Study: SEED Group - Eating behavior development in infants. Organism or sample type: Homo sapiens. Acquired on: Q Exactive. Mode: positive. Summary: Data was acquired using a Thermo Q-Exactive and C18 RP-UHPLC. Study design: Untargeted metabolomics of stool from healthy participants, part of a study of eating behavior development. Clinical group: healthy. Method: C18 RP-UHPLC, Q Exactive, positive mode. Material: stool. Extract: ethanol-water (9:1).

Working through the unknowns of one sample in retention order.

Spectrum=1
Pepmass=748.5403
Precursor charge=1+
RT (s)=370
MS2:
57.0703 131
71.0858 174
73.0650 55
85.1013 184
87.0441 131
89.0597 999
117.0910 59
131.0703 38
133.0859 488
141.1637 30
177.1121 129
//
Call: Tentatively CCCCCCCCCCOCCOCCOCCOCCOCCOCCOCCOCCOCCOCCOCCOCCOCCO or a related isomer (C36H74O14, [M+NH4]+). Class: Organooxygen compounds.
Ranked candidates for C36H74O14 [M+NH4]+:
  0.61 CCCCCCCCCCOCCOCCOCCOCCOCCOCCOCCOCCOCCOCCOCCOCCOCCO
  0.39 none of these
Assigned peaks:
  57.0703: C4H9+
  71.0858: C5H11+
  73.0650: C4H9O+
  85.1013: C6H13+
  87.0441: C4H7O2+
  89.0597: C4H9O2+
  117.0910: C6H13O2+
  133.0859: C6H13O3+
  177.1121: C8H17O4+

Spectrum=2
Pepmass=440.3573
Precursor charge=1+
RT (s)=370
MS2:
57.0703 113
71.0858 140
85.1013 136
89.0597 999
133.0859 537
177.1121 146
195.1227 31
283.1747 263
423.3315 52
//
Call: Tentatively CCCCCCCCCCOCCOCCOCCOCCOCCOCCO or a related isomer (C22H46O7, [M+NH4]+). Class: Organooxygen compounds.
Ranked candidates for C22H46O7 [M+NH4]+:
  0.64 CCCCCCCCCCOCCOCCOCCOCCOCCOCCO
  0.06 CC(C)CCCCCCCOCCOCCOCCOCCOCCOCCO
  0.30 none of these
Assigned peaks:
  57.0703: C4H9+
  71.0858: C5H11+
  85.1013: C6H13+
  89.0597: C4H9O2+
  133.0859: C6H13O3+
  177.1121: C8H17O4+
  283.1747: C12H27O7+
  423.3315: C22H47O7+ (loss of NH3)

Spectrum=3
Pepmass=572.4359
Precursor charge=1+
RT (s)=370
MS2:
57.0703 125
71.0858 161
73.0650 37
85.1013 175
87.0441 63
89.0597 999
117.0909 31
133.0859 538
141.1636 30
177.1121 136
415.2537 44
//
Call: Tentatively CCCCCCCCCCOCCOCCOCCOCCOCCOCCOCCOCCOCCO or a related isomer (C28H58O10, [M+NH4]+). Class: Organooxygen compounds.
Ranked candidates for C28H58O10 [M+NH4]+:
  0.54 CCCCCCCCCCOCCOCCOCCOCCOCCOCCOCCOCCOCCO
  0.04 CC(C)CCCCCCCOCCOCCOCCOCCOCCOCCOCCOCCOCCO
  0.42 none of these
Assigned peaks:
  57.0703: C4H9+
  71.0858: C5H11+
  85.1013: C6H13+
  87.0441: C4H7O2+
  89.0597: C4H9O2+
  133.0859: C6H13O3+
  177.1121: C8H17O4+
  415.2537: C18H39O10+

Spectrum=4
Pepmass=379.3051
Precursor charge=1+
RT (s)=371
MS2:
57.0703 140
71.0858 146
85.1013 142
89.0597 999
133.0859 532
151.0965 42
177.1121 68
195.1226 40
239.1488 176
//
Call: Tentatively 2-[2-[2-[2-(2-decoxyethoxy)ethoxy]ethoxy]ethoxy]ethanol, CCCCCCCCCCOCCOCCOCCOCCOCCO or a related isomer (C20H42O6, [M+H]+).
Ranked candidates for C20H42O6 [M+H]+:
  0.63 2-[2-[2-[2-(2-decoxyethoxy)ethoxy]ethoxy]ethoxy]ethanol, CCCCCCCCCCOCCOCCOCCOCCOCCO
  0.03 CCCCCCC(C)CCOCCOCCOCCOCCOCCO
  0.34 none of these
Assigned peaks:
  57.0703: C4H9+
  71.0858: C5H11+
  85.1013: C6H13+
  89.0597: C4H9O2+
  133.0859: C6H13O3+
  151.0965: C6H15O4+
  177.1121: C8H17O4+
  195.1226: C8H19O5+
  239.1488: C10H23O6+

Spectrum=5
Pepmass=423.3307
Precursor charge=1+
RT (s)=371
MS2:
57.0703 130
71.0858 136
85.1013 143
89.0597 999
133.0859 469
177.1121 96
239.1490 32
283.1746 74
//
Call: Tentatively CCCCCCCCCCOCCOCCOCCOCCOCCOCCO or a related isomer (C22H46O7, [M+H]+).
Ranked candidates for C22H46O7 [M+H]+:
  0.60 CCCCCCCCCCOCCOCCOCCOCCOCCOCCO
  0.40 none of these
Assigned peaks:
  57.0703: C4H9+
  71.0858: C5H11+
  85.1013: C6H13+
  89.0597: C4H9O2+
  133.0859: C6H13O3+
  177.1121: C8H17O4+
  283.1746: C12H27O7+

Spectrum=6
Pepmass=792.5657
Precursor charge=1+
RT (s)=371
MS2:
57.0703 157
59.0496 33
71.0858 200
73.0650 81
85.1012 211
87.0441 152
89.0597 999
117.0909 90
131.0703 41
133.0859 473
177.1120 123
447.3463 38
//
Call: Likely CCCCCCCCCCOCCOCCOCCOCCOCCOCCOCCOCCOCCOCCOCCOCCOCCOCCO or a close isomer (C38H78O15, [M+NH4]+).
Ranked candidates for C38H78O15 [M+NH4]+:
  0.71 CCCCCCCCCCOCCOCCOCCOCCOCCOCCOCCOCCOCCOCCOCCOCCOCCOCCO
  0.29 none of these
Assigned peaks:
  57.0703: C4H9+
  71.0858: C5H11+
  73.0650: C4H9O+
  85.1012: C6H13+
  87.0441: C4H7O2+
  89.0597: C4H9O2+
  117.0909: C6H13O2+
  131.0703: C6H11O3+
  133.0859: C6H13O3+
  177.1120: C8H17O4+

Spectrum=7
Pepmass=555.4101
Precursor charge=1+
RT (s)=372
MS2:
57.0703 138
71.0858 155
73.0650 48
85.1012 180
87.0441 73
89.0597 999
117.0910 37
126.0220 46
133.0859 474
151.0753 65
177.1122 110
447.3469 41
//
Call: Tentatively CCCCCCCCCCOCCOCCOCCOCCOCCOCCOCCOCCOCCO or a related isomer (C28H58O10, [M+H]+).
Ranked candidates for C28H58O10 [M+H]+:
  0.52 CCCCCCCCCCOCCOCCOCCOCCOCCOCCOCCOCCOCCO
  0.06 CC(C)CCCCCCCOCCOCCOCCOCCOCCOCCOCCOCCOCCO
  0.42 none of these
Assigned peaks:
  57.0703: C4H9+
  71.0858: C5H11+
  73.0650: C4H9O+
  85.1012: C6H13+
  87.0441: C4H7O2+
  89.0597: C4H9O2+
  133.0859: C6H13O3+
  151.0753: C9H11O2+
  177.1122: C8H17O4+

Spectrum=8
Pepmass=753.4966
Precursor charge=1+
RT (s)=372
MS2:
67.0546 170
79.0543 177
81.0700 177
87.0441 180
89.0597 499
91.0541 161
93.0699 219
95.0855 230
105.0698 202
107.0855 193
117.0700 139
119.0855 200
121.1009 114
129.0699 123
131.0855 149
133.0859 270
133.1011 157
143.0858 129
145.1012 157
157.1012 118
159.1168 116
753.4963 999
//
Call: Ion formula probably C36H74NaO14+. Another ion of the same compound would help confirm this.
Assigned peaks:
  67.0546: C5H7+
  79.0543: C6H7+
  81.0700: C6H9+
  87.0441: C4H7O2+
  89.0597: C4H9O2+
  91.0541: C7H7+
  93.0699: C7H9+
  95.0855: C7H11+
  105.0698: C8H9+
  107.0855: C8H11+
  117.0700: C9H9+
  119.0855: C9H11+
  129.0699: C10H9+
  131.0855: C10H11+
  133.0859: C6H13O3+
  133.1011: C10H13+
  143.0858: C11H11+
  145.1012: C11H13+
  157.1012: C12H13+
  159.1168: C12H15+
  753.4963: C36H74NaO14+ precursor

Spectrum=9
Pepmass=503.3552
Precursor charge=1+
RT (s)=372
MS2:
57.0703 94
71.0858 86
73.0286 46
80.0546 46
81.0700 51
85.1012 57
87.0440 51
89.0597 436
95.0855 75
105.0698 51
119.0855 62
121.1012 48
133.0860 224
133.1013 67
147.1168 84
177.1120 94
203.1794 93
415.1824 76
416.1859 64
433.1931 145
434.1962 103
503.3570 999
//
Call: Ion C25H52NaO8+, likely [M+Na]+ of C25H52O8; structure open. Another ion of the same compound would help confirm this.
Assigned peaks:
  57.0703: C4H9+
  71.0858: C5H11+
  73.0286: C3H5O2+
  81.0700: C6H9+
  85.1012: C6H13+
  87.0440: C4H7O2+
  89.0597: C4H9O2+
  95.0855: C7H11+
  105.0698: C8H9+
  119.0855: C9H11+
  133.0860: C6H13O3+
  133.1013: C10H13+
  147.1168: C11H15+
  177.1120: C8H17O4+
  203.1794: C15H23+
  503.3570: C25H52NaO8+ precursor

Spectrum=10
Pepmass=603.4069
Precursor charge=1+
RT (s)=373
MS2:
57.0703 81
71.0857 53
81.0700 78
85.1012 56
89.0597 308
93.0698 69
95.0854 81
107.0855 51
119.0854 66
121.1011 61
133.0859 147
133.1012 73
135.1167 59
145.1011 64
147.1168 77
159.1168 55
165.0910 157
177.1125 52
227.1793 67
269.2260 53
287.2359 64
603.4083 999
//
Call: Ion formula probably C32H59O10+. Another ion of the same compound would help confirm this.
Assigned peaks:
  57.0703: C4H9+
  71.0857: C5H11+
  81.0700: C6H9+
  85.1012: C6H13+
  89.0597: C4H9O2+
  93.0698: C7H9+
  95.0854: C7H11+
  107.0855: C8H11+
  119.0854: C9H11+
  133.0859: C6H13O3+
  133.1012: C10H13+
  135.1167: C10H15+
  145.1011: C11H13+
  147.1168: C11H15+
  159.1168: C12H15+
  165.0910: C10H13O2+
  177.1125: C8H17O4+
  227.1793: C17H23+
  269.2260: C20H29+
  287.2359: C20H31O+
  603.4083: C32H59O10+ precursor

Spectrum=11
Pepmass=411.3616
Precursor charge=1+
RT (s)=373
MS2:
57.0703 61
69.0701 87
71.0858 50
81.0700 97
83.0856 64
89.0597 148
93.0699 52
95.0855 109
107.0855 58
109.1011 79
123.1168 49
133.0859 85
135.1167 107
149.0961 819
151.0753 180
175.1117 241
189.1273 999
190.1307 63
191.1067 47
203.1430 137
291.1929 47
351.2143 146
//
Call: Tentatively CC(C)=CCCC(C)CCCC(C)=CCCC1(C)CCc2cc(C)c(C)c(C)c2O1 or a related isomer (C29H46O, [M+H]+).
Ranked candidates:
  0.09 CC(C)=CCCC(C)CCCC(C)=CCCC1(C)CCc2cc(C)c(C)c(C)c2O1 as [M+H]+
  0.06 CC(C)=CCCC(C)CCCC(C)CCCC1(C)CCc2c(C)c(O)c(C)c(C)c2O1 as [M+H-H2O]+
  0.03 CC(C)=CCCC(C)CCCC(C)=CCCC1(C)CCc2c(C)cc(C)c(C)c2O1 as [M+H]+ (in silico)
  0.82 none of these
Assigned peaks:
  57.0703: C4H9+
  69.0701: C5H9+
  71.0858: C5H11+
  81.0700: C6H9+
  83.0856: C6H11+
  93.0699: C7H9+
  95.0855: C7H11+
  107.0855: C8H11+
  109.1011: C8H13+
  123.1168: C9H15+
  135.1167: C10H15+
  149.0961: C10H13O+
  175.1117: C12H15O+
  189.1273: C13H17O+
  203.1430: C14H19O+

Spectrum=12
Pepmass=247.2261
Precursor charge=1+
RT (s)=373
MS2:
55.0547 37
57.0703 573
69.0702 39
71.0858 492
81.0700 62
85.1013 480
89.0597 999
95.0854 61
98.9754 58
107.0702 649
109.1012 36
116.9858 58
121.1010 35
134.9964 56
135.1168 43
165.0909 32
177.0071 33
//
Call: Tentatively 2-(2-decoxyethoxy)ethanol, CCCCCCCCCCOCCOCCO or a related isomer (C14H30O3, [M+H]+). Class: Organooxygen compounds.
Ranked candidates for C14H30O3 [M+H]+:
  0.68 2-(2-decoxyethoxy)ethanol, CCCCCCCCCCOCCOCCO
  0.32 none of these
Assigned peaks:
  57.0703: C4H9+
  71.0858: C5H11+
  81.0700: C6H9+
  85.1013: C6H13+
  95.0854: C7H11+
  107.0702: C4H11O3+
  135.1168: C10H15+

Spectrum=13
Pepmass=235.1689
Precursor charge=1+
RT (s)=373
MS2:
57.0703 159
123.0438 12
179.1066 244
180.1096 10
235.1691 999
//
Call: Likely 3,5-Ditert-butyl-4-hydroxybenzaldehyde, CC(C)(C)c1cc(C=O)cc(C(C)(C)C)c1O (C15H22O2, [M+H]+).
Ranked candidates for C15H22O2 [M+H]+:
  0.88 3,5-Ditert-butyl-4-hydroxybenzaldehyde, CC(C)(C)c1cc(C=O)cc(C(C)(C)C)c1O
  0.06 3,5-Di-tert-butylsalicylaldehyde, CC(C)(C)c1cc(C=O)c(O)c(C(C)(C)C)c1
  0.06 none of these
Assigned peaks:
  57.0703: C4H9+ from *C(C)(C)C
  123.0438: C7H7O2+
  179.1066: C11H15O2+ from *c1cc(C=O)cc(C(C)(C)C)c1O
  235.1691: C15H23O2+ precursor

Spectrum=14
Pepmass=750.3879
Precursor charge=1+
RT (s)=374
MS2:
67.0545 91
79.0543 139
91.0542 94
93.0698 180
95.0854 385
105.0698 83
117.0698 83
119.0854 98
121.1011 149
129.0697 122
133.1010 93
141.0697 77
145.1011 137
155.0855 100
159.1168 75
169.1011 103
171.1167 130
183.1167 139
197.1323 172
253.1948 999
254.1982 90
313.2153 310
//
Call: Low-mass fragments fit 171.1167 C13H15+, 169.1011 C13H13+, 159.1168 C12H15+, 155.0855 C12H11+, 145.1011 C11H13+, 141.0697 C11H9+, 133.1010 C10H13+, 129.0697 C10H9+, 119.0854 C9H11+, 117.0698 C9H9+, 105.0698 C8H9+, 95.0854 C7H11+, 93.0698 C7H9+, 91.0542 C7H7+, 79.0543 C6H7+, 67.0545 C5H7+. Ranked ion formulas (unconfirmed): C35H60NO16+, score 0.29.

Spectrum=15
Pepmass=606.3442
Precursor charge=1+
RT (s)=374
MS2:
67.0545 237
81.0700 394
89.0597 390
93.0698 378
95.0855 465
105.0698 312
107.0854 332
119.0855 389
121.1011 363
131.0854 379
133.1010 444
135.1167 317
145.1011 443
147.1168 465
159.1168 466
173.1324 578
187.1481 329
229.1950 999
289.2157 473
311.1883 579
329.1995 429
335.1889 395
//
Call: Low-mass fragments fit 173.1324 C13H17+, 159.1168 C12H15+, 147.1168 C11H15+, 145.1011 C11H13+, 135.1167 C10H15+, 133.1010 C10H13+, 131.0854 C10H11+, 119.0855 C9H11+, 107.0854 C8H11+, 105.0698 C8H9+, 95.0855 C7H11+, 93.0698 C7H9+, 89.0597 C4H9O2+, 81.0700 C6H9+, 67.0545 C5H7+.

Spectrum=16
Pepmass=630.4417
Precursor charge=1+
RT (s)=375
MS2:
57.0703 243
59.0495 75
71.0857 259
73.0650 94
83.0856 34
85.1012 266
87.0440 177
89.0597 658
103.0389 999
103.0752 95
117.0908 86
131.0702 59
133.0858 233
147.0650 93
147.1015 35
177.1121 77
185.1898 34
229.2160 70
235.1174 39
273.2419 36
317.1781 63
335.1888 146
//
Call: Tentatively CCCCCCCCCCOCCOCCOCCOCCOCCOCCOCCOCCOCCOCC(=O)O or a related isomer (C30H60O12, [M+NH4]+).
Ranked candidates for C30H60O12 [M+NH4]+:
  0.70 CCCCCCCCCCOCCOCCOCCOCCOCCOCCOCCOCCOCCOCC(=O)O
  0.30 none of these
Assigned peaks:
  57.0703: C4H9+
  59.0495: C3H7O+
  71.0857: C5H11+
  73.0650: C4H9O+
  85.1012: C6H13+
  87.0440: C4H7O2+
  89.0597: C4H9O2+
  103.0389: C4H7O3+
  103.0752: C5H11O2+
  117.0908: C6H13O2+
  131.0702: C6H11O3+
  133.0858: C6H13O3+
  147.0650: C6H11O4+
  177.1121: C8H17O4+
  229.2160: C14H29O2+

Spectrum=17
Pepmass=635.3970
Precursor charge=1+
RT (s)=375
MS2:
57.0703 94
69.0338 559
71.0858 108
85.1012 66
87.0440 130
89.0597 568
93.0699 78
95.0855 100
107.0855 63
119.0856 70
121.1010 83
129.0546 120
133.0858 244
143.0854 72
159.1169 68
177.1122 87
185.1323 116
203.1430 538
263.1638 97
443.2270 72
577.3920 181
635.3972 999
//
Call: Tentatively CCCCCCCCCCOCCOCCOCCOCCOCCOCCOCCOCCOCCOCC(=O)O or a related isomer (C30H60O12, [M+Na]+). Another ion of the same compound would help confirm this.
Assigned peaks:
  57.0703: C4H9+
  69.0338: C4H5O+
  71.0858: C5H11+
  85.1012: C6H13+
  87.0440: C4H7O2+
  89.0597: C4H9O2+
  93.0699: C7H9+
  95.0855: C7H11+
  107.0855: C8H11+
  119.0856: C9H11+
  129.0546: C6H9O3+
  133.0858: C6H13O3+
  143.0854: C11H11+
  159.1169: C12H15+
  177.1122: C8H17O4+
  185.1323: C14H17+
  203.1430: C14H19O+
  263.1638: C16H23O3+
  635.3972: C30H60NaO12+ precursor

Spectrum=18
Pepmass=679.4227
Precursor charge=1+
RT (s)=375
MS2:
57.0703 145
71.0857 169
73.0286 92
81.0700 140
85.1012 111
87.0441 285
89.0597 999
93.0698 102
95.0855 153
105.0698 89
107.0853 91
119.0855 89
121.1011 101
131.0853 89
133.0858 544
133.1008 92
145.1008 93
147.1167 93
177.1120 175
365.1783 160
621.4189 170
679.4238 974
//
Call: Ion C32H64NaO13+, likely [M+Na]+ of C32H64O13; structure open. Another ion of the same compound would help confirm this.
Assigned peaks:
  57.0703: C4H9+
  71.0857: C5H11+
  73.0286: C3H5O2+
  81.0700: C6H9+
  85.1012: C6H13+
  87.0441: C4H7O2+
  89.0597: C4H9O2+
  93.0698: C7H9+
  95.0855: C7H11+
  105.0698: C8H9+
  107.0853: C8H11+
  119.0855: C9H11+
  131.0853: C10H11+
  133.0858: C6H13O3+
  133.1008: C10H13+
  145.1008: C11H13+
  147.1167: C11H15+
  177.1120: C8H17O4+
  365.1783: C14H30NaO9+
  679.4238: C32H64NaO13+ precursor

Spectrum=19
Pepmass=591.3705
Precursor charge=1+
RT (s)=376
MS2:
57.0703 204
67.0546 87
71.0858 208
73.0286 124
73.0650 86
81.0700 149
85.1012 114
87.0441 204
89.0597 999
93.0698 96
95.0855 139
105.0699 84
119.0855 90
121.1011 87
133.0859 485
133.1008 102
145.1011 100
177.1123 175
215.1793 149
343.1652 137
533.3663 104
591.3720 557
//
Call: Ion formula probably C28H56NaO11+. Another ion of the same compound would help confirm this.
Assigned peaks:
  57.0703: C4H9+
  67.0546: C5H7+
  71.0858: C5H11+
  73.0286: C3H5O2+
  73.0650: C4H9O+
  81.0700: C6H9+
  85.1012: C6H13+
  87.0441: C4H7O2+
  89.0597: C4H9O2+
  93.0698: C7H9+
  95.0855: C7H11+
  105.0699: C8H9+
  119.0855: C9H11+
  133.0859: C6H13O3+
  133.1008: C10H13+
  145.1011: C11H13+
  177.1123: C8H17O4+
  215.1793: C16H23+
  591.3720: C28H56NaO11+ precursor

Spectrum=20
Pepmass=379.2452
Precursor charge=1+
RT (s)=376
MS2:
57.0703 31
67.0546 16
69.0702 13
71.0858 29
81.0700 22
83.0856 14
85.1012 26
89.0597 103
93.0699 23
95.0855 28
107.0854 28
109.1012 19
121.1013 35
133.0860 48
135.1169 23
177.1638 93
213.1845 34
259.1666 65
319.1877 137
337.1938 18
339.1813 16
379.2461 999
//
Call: Ion C20H36NaO5+, likely [M+Na]+ of C20H36O5; structure open.
Assigned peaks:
  57.0703: C4H9+
  67.0546: C5H7+
  69.0702: C5H9+
  71.0858: C5H11+
  81.0700: C6H9+
  83.0856: C6H11+
  85.1012: C6H13+
  93.0699: C7H9+
  95.0855: C7H11+
  107.0854: C8H11+
  109.1012: C8H13+
  135.1169: C10H15+
  177.1638: C13H21+
  213.1845: C13H25O2+
  259.1666: C15H24NaO2+
  319.1877: C17H28NaO4+ (loss of C3H8O)
  379.2461: C20H36NaO5+ precursor

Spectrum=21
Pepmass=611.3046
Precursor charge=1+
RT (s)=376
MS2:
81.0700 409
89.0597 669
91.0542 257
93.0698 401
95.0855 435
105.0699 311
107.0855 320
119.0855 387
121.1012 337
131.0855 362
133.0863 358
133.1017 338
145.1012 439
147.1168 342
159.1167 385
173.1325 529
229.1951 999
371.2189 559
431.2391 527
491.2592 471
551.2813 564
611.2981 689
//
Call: Low-mass fragments fit 173.1325 C13H17+, 159.1167 C12H15+, 147.1168 C11H15+, 145.1012 C11H13+, 133.1017 C10H13+, 133.0863 C6H13O3+, 131.0855 C10H11+, 119.0855 C9H11+, 107.0855 C8H11+, 105.0699 C8H9+, 95.0855 C7H11+, 93.0698 C7H9+, 91.0542 C7H7+, 89.0597 C4H9O2+, 81.0700 C6H9+. Ranked ion formulas (unconfirmed): C29H48NaO12+, score 0.10.

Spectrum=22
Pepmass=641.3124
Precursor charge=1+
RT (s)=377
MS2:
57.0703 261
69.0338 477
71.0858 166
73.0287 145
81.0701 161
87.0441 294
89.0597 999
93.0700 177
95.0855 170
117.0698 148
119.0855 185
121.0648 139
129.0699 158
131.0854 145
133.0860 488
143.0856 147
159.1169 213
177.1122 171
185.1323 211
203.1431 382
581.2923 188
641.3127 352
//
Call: Neutral losses: C2H4O2 to 581.2923. Low-mass fragments fit 159.1169 C12H15+, 143.0856 C11H11+, 133.0860 C6H13O3+, 131.0854 C10H11+, 129.0699 C10H9+, 121.0648 C8H9O+, 119.0855 C9H11+, 117.0698 C9H9+, 95.0855 C7H11+, 93.0700 C7H9+, 89.0597 C4H9O2+, 87.0441 C4H7O2+, 81.0701 C6H9+, 73.0287 C3H5O2+, 71.0858 C5H11+, 69.0338 C4H5O+, 57.0703 C4H9+. Ranked ion formulas (unconfirmed): C27H49N2O15+, score 0.24.
